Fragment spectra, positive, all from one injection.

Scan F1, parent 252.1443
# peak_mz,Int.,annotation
252.1445,100,C10H22NO6+ precursor
104.1075,55,C5H14NO+ (C5H8O5 lost)
132.1021,12,C6H14NO2+ (C4H8O4 lost)
229.0016,2,
86.0971,1,
247.0122,1,
Call: Ion C10H22NO6+, likely [M]+ of C10H22NO6; structure open. Confidence 0.80. Retention time: 57 s.
Ranked candidates for C10H22NO6 [M]+: C[N+](C)(C)CCOC(=O)C(O)C(O)C(O)CO (in silico), p=20%; something else, p=80%

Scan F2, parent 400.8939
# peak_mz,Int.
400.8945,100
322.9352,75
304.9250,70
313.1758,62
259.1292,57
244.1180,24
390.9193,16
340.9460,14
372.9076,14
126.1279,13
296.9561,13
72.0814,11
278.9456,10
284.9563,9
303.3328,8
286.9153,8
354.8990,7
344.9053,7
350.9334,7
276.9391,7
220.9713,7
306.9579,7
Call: Reads as inorganic or metal-containing ion. Confidence 0.65. Retention time: 43 s.

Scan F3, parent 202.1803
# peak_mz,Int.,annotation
202.1804,100,C11H24NO2+ precursor
102.0919,24,C5H12NO+ (C6H12O lost)
62.0608,8,C2H8NO+ (C9H16O lost)
187.1035,3,
123.1171,2,C9H15+ (C2H9NO2 lost)
85.0656,1,C5H9O+ (C6H15NO lost)
146.1178,1,C7H16NO2+ (C4H8 lost)
179.9906,1,
174.0916,1,
128.0709,1,
198.0011,1,
Call: Likely 4-Hydroxy-1-(2-hydroxyethyl)-2,2,6,6-tetramethylpiperidine, CC1(C)CC(O)CC(C)(C)N1CCO (C11H23NO2, [M+H]+). Likely class: Piperidines. Confidence 0.78. Retention time: 51 s.
Ranked candidates for C11H23NO2 [M+H]+: 4-Hydroxy-1-(2-hydroxyethyl)-2,2,6,6-tetramethylpiperidine, CC1(C)CC(O)CC(C)(C)N1CCO, p=78%; 1-(2-hydroxyethyl)-2,2,5,6-tetramethylpiperidin-4-ol, CC1C(O)CC(C)(C)N(CCO)C1C, p=4%; 1-(2-hydroxyethyl)-2,2,5,5-tetramethylpiperidin-4-ol, CC1(C)CN(CCO)C(C)(C)CC1O, p=4%; something else, p=14%

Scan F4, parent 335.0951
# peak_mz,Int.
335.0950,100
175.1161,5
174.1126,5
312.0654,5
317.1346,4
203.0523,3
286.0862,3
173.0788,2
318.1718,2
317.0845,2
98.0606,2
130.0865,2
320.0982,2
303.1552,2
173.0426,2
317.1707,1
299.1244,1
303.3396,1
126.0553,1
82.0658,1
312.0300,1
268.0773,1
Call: Neutral losses: H2O to 317.0845, C5H8O4 to 203.0523, C6H10O5 to 173.0426. Small ions: 130.0865 C6H12NO2+, 126.0553 C6H8NO2+, 98.0606 C5H8NO+, 82.0658 C5H8N+. No formula scored well. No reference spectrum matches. Retention time: 49 s.

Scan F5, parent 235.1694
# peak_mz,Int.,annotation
235.1693,100,C15H23O2+ precursor
179.1069,17,C11H15O2+ (C4H8 lost)
211.9403,6,
57.0707,5,C4H9+ (C11H14O2 lost)
176.1432,3,
161.0963,3,C11H13O+ (C4H10O lost)
175.1121,2,C12H15O+ (C3H8O lost)
175.0753,2,
193.9305,2,
211.8910,2,
225.1809,2,
108.0083,2,
86.1179,2,
193.1793,2,
108.0744,1,
219.0474,1,
88.0495,1,
Call: [M+H]+ of C15H22O2; best candidate, uncertain: Petasol, C=C(C)C1CC2(C)C(=CC1=O)CCC(O)C2C. Confidence 0.57. Retention time: 13 s.
Ranked candidates for C15H22O2 [M+H]+: Petasol, C=C(C)C1CC2(C)C(=CC1=O)CCC(O)C2C, p=57%; 3,5-Ditert-butyl-4-hydroxybenzaldehyde, CC(C)(C)c1cc(C=O)cc(C(C)(C)C)c1O, p=8%; something else, p=35%

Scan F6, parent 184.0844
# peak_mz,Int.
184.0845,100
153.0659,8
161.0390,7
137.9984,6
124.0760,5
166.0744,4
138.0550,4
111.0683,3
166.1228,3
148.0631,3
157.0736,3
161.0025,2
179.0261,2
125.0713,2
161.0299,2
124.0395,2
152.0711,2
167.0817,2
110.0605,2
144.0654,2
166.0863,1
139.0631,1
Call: Neutral losses: H2O to 166.0744, HCN to 157.0736, 2 H2O to 148.0631, CH3NO to 139.0631. Small ions: 167.0817 C8H11N2O2+, 153.0659 C7H9N2O2+, 152.0711 C8H10NO2+, 144.0654 C6H10NO3+, 138.0550 C7H8NO2+, 125.0713 C6H9N2O+, 124.0760 C7H10NO+, 124.0395 C6H6NO2+, 110.0605 C6H8NO+. No formula scored well. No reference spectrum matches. Retention time: 54 s.

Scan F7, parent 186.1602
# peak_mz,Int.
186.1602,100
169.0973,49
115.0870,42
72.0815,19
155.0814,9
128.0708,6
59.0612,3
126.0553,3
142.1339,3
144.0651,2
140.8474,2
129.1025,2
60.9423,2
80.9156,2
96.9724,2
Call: Tentative composition C9H20N3O+. Retention time: 45 s.

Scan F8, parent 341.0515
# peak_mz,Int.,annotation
115.0370,100,C3H8NaO3+
281.0180,47,
249.0042,45,C6H10NaO7S+ (C3H8O3 lost)
341.0523,45,C9H18NaO10S+ precursor
230.9935,32,
175.0453,26,
201.0610,22,C5H13O8+ (C4H5NaO2S lost)
267.0024,18,
217.0563,14,C5H13O9+ (C4H5NaOS lost)
149.0211,12,
248.9912,11,C4H9O10S+ (C5H9Na lost)
239.0071,11,
253.0230,11,
189.0614,11,
185.0299,10,C4H9O8+ (C5H9NaO2S lost)
305.0176,10,
212.9830,9,
133.0347,9,
171.0504,9,C4H11O7+ (C5H7NaO3S lost)
151.0453,8,
303.3294,8,
161.0297,7,
Call: Tentative composition C9H18NaO10S+. Confidence 0.53. Retention time: 53 s.

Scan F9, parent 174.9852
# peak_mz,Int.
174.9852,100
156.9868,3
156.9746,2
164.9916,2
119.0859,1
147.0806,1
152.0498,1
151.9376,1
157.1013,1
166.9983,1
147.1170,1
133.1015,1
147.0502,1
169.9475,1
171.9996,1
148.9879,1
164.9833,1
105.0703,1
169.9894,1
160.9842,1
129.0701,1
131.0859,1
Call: Neutral losses: H2O to 156.9746. No formula scored well. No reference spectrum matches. Retention time: 40 s.

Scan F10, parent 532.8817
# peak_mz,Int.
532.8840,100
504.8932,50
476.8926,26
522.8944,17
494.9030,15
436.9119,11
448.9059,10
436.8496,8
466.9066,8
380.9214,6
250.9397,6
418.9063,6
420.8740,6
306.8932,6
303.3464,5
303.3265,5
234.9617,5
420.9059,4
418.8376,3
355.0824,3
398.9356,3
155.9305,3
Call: Reads as inorganic or metal-containing ion. Confidence 0.65. Retention time: 41 s.

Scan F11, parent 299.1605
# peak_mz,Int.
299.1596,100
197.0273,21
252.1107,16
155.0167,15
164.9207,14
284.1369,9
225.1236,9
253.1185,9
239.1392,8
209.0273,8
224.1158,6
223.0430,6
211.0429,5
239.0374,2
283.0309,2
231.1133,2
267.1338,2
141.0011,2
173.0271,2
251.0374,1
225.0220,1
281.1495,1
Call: Neutral losses: C2H6O to 253.1185, C2H4O2 to 239.1392. No formula scored well. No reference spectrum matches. Retention time: 51 s.

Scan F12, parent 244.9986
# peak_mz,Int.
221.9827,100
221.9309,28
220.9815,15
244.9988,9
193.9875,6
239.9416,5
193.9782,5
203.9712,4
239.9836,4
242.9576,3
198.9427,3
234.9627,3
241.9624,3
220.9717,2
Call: Reads as inorganic or metal-containing ion. Confidence 0.80. Retention time: 41 s.

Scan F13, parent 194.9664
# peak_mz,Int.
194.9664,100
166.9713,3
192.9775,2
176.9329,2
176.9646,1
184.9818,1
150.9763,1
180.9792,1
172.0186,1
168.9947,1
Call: Reads as inorganic or metal-containing ion. Confidence 0.65. Retention time: 40 s.

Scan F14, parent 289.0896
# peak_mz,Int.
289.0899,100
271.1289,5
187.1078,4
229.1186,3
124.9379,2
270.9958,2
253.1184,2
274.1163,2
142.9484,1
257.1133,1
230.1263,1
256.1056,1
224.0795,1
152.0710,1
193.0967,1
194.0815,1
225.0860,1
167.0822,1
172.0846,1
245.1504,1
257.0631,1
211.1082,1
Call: Neutral losses: CH4O to 257.0631. Small ions: 167.0822 C8H11N2O2+, 152.0710 C8H10NO2+. No formula scored well. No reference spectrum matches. Retention time: 52 s.

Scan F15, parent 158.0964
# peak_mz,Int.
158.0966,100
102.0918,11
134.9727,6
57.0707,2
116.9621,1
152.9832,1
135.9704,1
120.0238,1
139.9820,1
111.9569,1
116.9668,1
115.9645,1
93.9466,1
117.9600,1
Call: Small ions: 57.0707 C4H9+. No formula scored well. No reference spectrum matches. Retention time: 6 s.

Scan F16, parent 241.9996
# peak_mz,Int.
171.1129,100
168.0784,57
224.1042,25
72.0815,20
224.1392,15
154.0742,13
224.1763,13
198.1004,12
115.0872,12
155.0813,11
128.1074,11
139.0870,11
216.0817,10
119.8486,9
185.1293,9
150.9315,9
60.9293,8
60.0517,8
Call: No formula scored well. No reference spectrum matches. Retention time: 45 s.

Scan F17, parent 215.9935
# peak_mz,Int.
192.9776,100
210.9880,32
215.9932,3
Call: Reads as inorganic or metal-containing ion. Confidence 0.80. Retention time: 42 s.

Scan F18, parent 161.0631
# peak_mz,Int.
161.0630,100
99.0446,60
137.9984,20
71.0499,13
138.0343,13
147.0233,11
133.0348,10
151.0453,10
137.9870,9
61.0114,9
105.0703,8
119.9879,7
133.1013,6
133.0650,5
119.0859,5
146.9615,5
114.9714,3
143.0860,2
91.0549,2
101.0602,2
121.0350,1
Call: Tentative composition C7H13O2S+. This spectrum alone may not be enough to confirm it. Retention time: 55 s.

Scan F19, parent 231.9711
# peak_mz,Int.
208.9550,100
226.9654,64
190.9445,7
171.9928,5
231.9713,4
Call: Reads as inorganic or metal-containing ion. Confidence 0.80. Retention time: 43 s.

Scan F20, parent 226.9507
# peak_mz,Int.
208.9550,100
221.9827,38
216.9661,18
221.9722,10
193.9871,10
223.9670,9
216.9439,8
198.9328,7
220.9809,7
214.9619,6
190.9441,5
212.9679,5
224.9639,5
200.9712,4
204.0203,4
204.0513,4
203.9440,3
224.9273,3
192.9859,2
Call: Reads as inorganic or metal-containing ion. Confidence 0.65. Retention time: 40 s.

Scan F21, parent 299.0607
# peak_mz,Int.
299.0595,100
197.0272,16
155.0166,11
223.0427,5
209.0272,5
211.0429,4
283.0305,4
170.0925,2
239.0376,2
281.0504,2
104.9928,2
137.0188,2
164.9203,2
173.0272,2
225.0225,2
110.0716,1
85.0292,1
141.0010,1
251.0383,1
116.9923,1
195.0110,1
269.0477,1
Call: Neutral losses: H2O to 281.0504. Small ions: 110.0716 C5H8N3+, 85.0292 C4H5O2+. Ranked ion formulas (unconfirmed): C13H16ClN2O2S+ 0.14; C11H12FN4O3S+ 0.14. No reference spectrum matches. Retention time: 47 s.

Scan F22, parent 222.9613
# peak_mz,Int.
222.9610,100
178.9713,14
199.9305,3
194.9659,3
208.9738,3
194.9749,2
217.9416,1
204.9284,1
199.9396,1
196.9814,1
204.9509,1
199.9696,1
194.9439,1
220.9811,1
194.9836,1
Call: Reads as inorganic or metal-containing ion. Confidence 0.65. Retention time: 40 s.

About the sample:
Listed for the study as a whole: Synechococcus, environmental samples
Mass spectrometer: Orbitrap QExactive HF
Preparation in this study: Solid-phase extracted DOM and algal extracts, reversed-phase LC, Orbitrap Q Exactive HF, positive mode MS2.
Material: mixture of algal extract and marine DOM
Data set: DOM Interlab-LCMS 2021 - lab15
Tags: DOM, Interlab Study
Repository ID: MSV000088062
